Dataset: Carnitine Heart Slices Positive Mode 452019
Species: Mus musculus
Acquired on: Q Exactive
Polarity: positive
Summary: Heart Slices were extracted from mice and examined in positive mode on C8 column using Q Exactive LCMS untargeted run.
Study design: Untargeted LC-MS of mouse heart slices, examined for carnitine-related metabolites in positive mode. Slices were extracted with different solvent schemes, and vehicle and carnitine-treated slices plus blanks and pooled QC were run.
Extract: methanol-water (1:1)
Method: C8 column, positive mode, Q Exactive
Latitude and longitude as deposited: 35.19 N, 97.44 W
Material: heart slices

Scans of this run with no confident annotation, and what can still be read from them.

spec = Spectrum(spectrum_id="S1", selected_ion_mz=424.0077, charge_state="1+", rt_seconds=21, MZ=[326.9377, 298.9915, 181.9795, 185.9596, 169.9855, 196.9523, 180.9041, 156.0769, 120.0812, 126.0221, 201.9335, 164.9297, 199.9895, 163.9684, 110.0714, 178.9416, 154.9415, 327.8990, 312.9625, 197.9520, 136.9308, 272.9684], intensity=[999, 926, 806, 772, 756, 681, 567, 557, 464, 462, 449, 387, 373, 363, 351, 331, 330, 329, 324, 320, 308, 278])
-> Low-mass fragments fit 156.0769 C6H10N3O2+, 120.0812 C8H10N+, 110.0714 C5H8N3+. No confident formula. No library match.

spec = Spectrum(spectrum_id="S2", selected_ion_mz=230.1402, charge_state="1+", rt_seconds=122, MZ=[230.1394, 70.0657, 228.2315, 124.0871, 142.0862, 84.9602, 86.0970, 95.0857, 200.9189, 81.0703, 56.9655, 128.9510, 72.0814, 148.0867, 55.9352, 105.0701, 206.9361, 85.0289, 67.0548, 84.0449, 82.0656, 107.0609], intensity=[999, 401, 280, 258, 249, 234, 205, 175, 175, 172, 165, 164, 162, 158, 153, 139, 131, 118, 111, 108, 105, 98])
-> Ion formula probably C11H20NO4+.
Peak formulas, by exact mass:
- 67.0548 = C5H7+ loss of C6H13NO4
- 70.0657 = C4H8N+ loss of C7H12O4
- 72.0814 = C4H10N+ loss of C7H10O4
- 81.0703 = C6H9+ loss of C5H11NO4
- 82.0656 = C5H8N+ loss of C6H12O4
- 84.0449 = C4H6NO+ loss of C7H14O3
- 85.0289 = C4H5O2+ loss of C7H15NO2
- 86.0970 = C5H12N+ loss of C6H8O4
- 95.0857 = C7H11+ loss of C4H9NO4
- 105.0701 = C8H9+ loss of C3H11NO4
- 142.0862 = C7H12NO2+ loss of C4H8O2
- 230.1394 = precursor

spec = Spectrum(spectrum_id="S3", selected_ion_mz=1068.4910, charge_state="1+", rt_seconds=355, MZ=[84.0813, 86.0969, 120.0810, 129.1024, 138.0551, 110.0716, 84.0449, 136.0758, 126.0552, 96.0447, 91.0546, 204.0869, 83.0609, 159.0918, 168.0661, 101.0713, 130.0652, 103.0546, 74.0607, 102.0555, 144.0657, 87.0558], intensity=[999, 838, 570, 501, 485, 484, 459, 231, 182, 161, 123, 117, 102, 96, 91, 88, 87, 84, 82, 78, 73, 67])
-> Low-mass fragments fit 168.0661 C8H10NO3+, 159.0918 C10H11N2+, 144.0657 C6H10NO3+, 130.0652 C9H8N+, 126.0552 C6H8NO2+, 120.0810 C8H10N+, 110.0716 C5H8N3+, 103.0546 C8H7+, 102.0555 C4H8NO2+, 101.0713 C4H9N2O+, 96.0447 C5H6NO+, 91.0546 C7H7+, 87.0558 C3H7N2O+, 86.0969 C5H12N+, 84.0813 C5H10N+, 84.0449 C4H6NO+, 83.0609 C4H7N2+, 74.0607 C3H8NO+. No confident formula. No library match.

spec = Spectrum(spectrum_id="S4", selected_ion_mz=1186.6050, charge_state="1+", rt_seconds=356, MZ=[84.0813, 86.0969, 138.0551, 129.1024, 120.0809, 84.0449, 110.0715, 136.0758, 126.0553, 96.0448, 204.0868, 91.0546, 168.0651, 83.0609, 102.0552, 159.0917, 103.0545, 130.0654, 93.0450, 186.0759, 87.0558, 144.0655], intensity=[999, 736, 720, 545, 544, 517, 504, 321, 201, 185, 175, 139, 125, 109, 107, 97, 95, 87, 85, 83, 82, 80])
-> Low-mass fragments fit 159.0917 C10H11N2+, 144.0655 C6H10NO3+, 130.0654 C9H8N+, 126.0553 C6H8NO2+, 120.0809 C8H10N+, 110.0715 C5H8N3+, 103.0545 C8H7+, 102.0552 C4H8NO2+, 96.0448 C5H6NO+, 93.0450 C5H5N2+, 91.0546 C7H7+, 87.0558 C3H7N2O+, 86.0969 C5H12N+, 84.0813 C5H10N+, 84.0449 C4H6NO+, 83.0609 C4H7N2+. No confident formula. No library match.

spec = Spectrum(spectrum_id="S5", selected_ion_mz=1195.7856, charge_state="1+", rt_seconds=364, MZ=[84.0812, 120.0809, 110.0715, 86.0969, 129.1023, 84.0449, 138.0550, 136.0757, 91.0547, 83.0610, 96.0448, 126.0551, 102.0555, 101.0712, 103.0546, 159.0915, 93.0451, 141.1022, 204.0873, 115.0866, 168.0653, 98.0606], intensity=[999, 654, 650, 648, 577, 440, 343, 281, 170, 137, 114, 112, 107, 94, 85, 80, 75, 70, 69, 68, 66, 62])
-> Low-mass fragments fit 159.0915 C10H11N2+, 120.0809 C8H10N+, 115.0866 C5H11N2O+, 110.0715 C5H8N3+, 103.0546 C8H7+, 102.0555 C4H8NO2+, 101.0712 C4H9N2O+, 98.0606 C5H8NO+, 96.0448 C5H6NO+, 93.0451 C5H5N2+, 91.0547 C7H7+, 86.0969 C5H12N+, 84.0812 C5H10N+, 84.0449 C4H6NO+, 83.0610 C4H7N2+. No confident formula. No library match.

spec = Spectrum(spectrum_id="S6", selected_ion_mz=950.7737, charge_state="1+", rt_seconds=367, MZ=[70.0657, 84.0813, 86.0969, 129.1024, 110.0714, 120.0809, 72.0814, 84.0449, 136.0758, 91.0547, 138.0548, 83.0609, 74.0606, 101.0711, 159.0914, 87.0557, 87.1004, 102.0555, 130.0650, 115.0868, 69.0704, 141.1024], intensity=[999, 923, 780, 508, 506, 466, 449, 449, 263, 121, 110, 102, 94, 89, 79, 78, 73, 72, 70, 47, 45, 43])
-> Low-mass fragments fit 159.0914 C10H11N2+, 130.0650 C9H8N+, 120.0809 C8H10N+, 110.0714 C5H8N3+, 102.0555 C4H8NO2+, 101.0711 C4H9N2O+, 91.0547 C7H7+, 87.0557 C3H7N2O+, 86.0969 C5H12N+, 84.0813 C5H10N+, 84.0449 C4H6NO+, 83.0609 C4H7N2+, 74.0606 C3H8NO+, 72.0814 C4H10N+, 70.0657 C4H8N+. No confident formula. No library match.

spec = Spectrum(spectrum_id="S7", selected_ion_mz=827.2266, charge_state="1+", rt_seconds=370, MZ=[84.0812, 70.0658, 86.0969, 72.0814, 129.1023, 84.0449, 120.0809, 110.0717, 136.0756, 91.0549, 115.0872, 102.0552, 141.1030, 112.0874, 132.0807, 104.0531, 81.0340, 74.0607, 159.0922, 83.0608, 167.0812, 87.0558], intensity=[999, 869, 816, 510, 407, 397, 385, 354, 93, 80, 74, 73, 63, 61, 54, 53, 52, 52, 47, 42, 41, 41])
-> Low-mass fragments fit 141.1030 C7H13N2O+, 132.0807 C9H10N+, 120.0809 C8H10N+, 115.0872 C5H11N2O+, 112.0874 C5H10N3+, 110.0717 C5H8N3+, 102.0552 C4H8NO2+, 91.0549 C7H7+, 86.0969 C5H12N+, 84.0812 C5H10N+, 84.0449 C4H6NO+, 81.0340 C5H5O+, 74.0607 C3H8NO+, 72.0814 C4H10N+, 70.0658 C4H8N+. No confident formula. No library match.

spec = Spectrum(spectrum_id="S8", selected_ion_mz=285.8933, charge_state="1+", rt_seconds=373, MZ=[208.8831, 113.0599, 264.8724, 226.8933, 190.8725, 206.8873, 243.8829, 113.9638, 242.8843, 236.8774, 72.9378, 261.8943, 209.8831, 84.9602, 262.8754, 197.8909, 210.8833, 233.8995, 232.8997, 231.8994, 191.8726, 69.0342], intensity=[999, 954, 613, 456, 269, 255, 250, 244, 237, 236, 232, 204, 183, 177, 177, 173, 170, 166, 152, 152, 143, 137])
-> Likely inorganic or metal-containing ion.

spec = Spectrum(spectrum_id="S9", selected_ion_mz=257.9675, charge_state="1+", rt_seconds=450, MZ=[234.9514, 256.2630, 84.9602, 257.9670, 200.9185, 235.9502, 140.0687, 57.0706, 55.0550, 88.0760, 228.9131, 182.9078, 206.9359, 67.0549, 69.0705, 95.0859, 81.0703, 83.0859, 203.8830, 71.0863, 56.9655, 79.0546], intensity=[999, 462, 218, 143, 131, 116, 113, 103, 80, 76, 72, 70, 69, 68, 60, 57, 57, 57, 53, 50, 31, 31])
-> Low-mass fragments fit 57.0706 C4H9+, 55.0550 C4H7+. No confident formula. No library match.
